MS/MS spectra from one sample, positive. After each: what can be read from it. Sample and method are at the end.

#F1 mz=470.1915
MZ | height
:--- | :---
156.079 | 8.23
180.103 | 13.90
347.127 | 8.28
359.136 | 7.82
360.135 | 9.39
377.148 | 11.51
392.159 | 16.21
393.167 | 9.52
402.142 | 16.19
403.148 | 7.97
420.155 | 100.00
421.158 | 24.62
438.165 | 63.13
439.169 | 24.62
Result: Likely metal adduct ion. RT 276 s.

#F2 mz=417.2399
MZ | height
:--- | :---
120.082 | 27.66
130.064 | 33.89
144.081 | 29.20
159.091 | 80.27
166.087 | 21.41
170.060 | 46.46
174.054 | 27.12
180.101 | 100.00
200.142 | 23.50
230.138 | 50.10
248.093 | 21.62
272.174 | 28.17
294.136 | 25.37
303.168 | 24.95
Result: Small ions: 144.081 C10H10N+. No formula scored well. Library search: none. RT 277 s.

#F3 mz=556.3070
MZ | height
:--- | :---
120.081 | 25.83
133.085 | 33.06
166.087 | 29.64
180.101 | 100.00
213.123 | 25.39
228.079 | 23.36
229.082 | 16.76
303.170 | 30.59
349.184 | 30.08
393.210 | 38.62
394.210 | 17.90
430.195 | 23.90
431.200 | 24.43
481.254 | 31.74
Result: Small ions: 120.081 C8H10N+. No formula scored well. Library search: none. RT 280 s.

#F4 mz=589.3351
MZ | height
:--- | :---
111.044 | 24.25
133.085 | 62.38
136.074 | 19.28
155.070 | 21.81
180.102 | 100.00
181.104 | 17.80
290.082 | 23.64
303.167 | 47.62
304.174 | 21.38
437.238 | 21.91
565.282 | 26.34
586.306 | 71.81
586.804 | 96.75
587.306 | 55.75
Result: Best ion formula, uncertain: C29H45N6O7+. The call may need more than this one scan. RT 281 s.

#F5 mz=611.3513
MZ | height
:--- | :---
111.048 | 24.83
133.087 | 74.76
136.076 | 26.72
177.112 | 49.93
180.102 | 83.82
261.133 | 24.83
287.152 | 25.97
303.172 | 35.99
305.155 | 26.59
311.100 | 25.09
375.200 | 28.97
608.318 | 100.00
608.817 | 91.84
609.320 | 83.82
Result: No formula scored well. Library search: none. RT 284 s.

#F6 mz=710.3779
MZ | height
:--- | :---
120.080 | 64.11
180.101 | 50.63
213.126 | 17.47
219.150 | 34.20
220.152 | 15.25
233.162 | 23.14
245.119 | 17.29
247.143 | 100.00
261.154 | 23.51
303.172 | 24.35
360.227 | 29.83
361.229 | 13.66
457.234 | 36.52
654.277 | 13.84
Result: Small ions: 120.080 C8H10N+. No formula scored well. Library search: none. RT 285 s.

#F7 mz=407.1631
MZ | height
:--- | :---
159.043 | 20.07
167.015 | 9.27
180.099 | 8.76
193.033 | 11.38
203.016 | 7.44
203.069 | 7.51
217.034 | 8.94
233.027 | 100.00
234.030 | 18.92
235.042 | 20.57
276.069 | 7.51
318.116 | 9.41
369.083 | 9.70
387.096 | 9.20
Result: C20H27N2O5S+; most likely C20H26N2O5S as [M+H]+. No structure assigned. Likely class: Carboxylic acids and derivatives. A better scan would help confirm this. RT 288 s.

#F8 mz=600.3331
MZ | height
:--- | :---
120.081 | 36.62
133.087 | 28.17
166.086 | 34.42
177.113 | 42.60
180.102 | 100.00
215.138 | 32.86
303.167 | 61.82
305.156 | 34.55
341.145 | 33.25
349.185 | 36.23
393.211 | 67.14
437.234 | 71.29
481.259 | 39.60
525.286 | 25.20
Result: Small ions: 120.081 C8H10N+. No formula scored well. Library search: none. RT 288 s.

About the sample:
The study covers: Homo sapiens, Rattus norvegicus
Acquired on: maXis
Preparation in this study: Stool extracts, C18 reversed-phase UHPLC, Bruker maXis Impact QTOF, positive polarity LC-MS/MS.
Material: stool
Method: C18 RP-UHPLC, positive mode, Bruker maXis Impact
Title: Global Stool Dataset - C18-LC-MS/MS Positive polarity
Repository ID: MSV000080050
